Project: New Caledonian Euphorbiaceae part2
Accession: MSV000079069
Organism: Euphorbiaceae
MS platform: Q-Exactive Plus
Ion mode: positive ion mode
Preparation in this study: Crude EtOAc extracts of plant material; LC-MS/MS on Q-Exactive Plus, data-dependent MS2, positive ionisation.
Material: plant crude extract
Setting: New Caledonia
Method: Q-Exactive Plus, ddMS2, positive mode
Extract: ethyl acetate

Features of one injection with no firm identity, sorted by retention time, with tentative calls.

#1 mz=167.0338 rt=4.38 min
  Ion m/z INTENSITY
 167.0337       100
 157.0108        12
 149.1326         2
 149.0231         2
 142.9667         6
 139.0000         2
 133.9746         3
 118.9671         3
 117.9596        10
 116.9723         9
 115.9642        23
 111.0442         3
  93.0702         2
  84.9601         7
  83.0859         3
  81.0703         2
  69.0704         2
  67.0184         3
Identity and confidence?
Small ions: 111.0442 C6H7O2+, 67.0184 C4H3O+. Formula: undetermined. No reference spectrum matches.

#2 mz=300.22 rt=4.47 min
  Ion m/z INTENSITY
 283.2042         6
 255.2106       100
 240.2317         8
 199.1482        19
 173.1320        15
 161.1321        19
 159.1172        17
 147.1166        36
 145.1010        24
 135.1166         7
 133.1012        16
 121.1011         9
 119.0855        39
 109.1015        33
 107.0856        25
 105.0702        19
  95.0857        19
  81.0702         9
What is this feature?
Small ions: 135.1166 C10H15+, 109.1015 C8H13+, 107.0856 C8H11+, 95.0857 C7H11+, 81.0702 C6H9+. Formula: undetermined. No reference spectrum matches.

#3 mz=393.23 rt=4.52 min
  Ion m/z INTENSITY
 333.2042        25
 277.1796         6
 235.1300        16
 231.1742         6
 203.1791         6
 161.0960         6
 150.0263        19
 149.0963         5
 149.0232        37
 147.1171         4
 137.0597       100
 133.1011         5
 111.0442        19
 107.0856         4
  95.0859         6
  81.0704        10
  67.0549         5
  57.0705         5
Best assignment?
Small ions: 149.0963 C10H13O+, 111.0442 C6H7O2+, 95.0859 C7H11+, 81.0704 C6H9+, 57.0705 C4H9+. Formula: undetermined. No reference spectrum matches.
